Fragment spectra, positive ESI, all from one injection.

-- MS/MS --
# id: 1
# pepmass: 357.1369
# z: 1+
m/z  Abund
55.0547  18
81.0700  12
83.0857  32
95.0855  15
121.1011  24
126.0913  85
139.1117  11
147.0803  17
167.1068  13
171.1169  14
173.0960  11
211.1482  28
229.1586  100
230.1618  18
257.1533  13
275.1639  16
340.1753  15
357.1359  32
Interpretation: Tentative composition C17H25O6S+. This scan alone may not settle the call. Elutes at 169 s.
Peak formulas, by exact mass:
- 55.0547 C4H7+
- 81.0700 C6H9+
- 83.0857 C6H11+
- 95.0855 C7H11+
- 139.1117 C9H15O+
- 147.0803 C10H11O+
- 167.1068 C10H15O2+ (loss of C7H10O4S)
- 171.1169 C13H15+ (loss of C4H10O6S)
- 173.0960 C12H13O+ (loss of C5H12O5S)
- 211.1482 C16H19+ (loss of CH6O6S)
- 229.1586 C16H21O+ (loss of CH4O5S)
- 257.1533 C17H21O2+ (loss of H4O4S)
- 275.1639 C17H23O3+ (loss of H2O3S)
- 357.1359 C17H25O6S+ (precursor)

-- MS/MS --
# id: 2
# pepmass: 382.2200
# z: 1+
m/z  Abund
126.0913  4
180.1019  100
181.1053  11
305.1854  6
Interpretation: Not annotated. Elutes at 169 s.

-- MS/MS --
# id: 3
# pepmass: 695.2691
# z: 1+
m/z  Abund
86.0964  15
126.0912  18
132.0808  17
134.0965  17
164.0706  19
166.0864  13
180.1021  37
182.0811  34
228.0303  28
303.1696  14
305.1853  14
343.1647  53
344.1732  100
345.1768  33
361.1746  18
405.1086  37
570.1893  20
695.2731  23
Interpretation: By mass alone: 134.0965 C9H12N+, 132.0808 C9H10N+, 86.0964 C5H12N+. Elutes at 170 s.

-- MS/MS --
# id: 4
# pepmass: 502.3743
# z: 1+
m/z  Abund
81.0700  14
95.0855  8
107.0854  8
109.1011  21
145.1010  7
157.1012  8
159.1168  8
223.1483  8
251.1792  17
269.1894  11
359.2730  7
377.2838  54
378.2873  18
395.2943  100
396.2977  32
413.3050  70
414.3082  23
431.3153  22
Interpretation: Ion C27H52NO7+, likely [M+NH4]+ of C27H48O7; structure open. Elutes at 170 s.

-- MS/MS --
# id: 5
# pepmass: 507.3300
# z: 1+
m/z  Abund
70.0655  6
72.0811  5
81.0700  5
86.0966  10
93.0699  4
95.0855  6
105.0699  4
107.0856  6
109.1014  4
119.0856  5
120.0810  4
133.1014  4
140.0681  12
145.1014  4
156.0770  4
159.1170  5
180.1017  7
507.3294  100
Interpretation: By mass alone: 159.1170 C12H15+, 145.1014 C11H13+, 120.0810 C8H10N+, 119.0856 C9H11+, 109.1014 C8H13+, 107.0856 C8H11+, 105.0699 C8H9+, 95.0855 C7H11+, 93.0699 C7H9+, 86.0966 C5H12N+, 81.0700 C6H9+, 72.0811 C4H10N+, 70.0655 C4H8N+. Commonly read as 120.0810 (phenylalanine immonium), 86.0966 (leucine or isoleucine immonium), 70.0655 (proline immonium), though other structures fit. Elutes at 171 s.

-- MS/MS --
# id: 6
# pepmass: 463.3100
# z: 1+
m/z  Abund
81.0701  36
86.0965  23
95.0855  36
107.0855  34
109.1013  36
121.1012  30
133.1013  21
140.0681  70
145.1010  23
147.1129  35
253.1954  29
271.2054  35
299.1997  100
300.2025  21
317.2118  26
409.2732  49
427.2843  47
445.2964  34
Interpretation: By mass alone: 145.1010 C11H13+, 109.1013 C8H13+, 107.0855 C8H11+, 95.0855 C7H11+, 86.0965 C5H12N+, 81.0701 C6H9+. Commonly read as 86.0965 (leucine or isoleucine immonium), though other structures fit. Elutes at 171 s.

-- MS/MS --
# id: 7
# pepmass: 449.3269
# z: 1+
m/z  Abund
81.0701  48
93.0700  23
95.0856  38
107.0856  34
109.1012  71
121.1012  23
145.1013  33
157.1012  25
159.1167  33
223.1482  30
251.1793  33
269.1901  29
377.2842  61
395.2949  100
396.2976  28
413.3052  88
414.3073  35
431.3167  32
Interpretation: Mass differences fit H2O to 431.3167, 2 H2O to 413.3052, 3 H2O to 395.2949. By mass alone: 159.1167 C12H15+, 157.1012 C12H13+, 145.1013 C11H13+, 109.1012 C8H13+, 107.0856 C8H11+, 95.0856 C7H11+, 93.0700 C7H9+, 81.0701 C6H9+. Elutes at 171 s.

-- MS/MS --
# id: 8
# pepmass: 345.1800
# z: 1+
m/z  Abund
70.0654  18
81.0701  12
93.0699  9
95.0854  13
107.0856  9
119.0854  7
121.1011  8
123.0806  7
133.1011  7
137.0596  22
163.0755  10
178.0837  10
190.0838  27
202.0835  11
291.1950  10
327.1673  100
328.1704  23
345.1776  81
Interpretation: By mass alone: 123.0806 C8H11O+, 119.0854 C9H11+, 107.0856 C8H11+, 95.0854 C7H11+, 93.0699 C7H9+, 81.0701 C6H9+, 70.0654 C4H8N+. Commonly read as 70.0654 (proline immonium), though other structures fit. Elutes at 171 s.

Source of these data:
Organism or sample type: Rattus norvegicus
Mass spectrometer: Q Exactive
This injection: material: feces
Project: ONR RatStudy
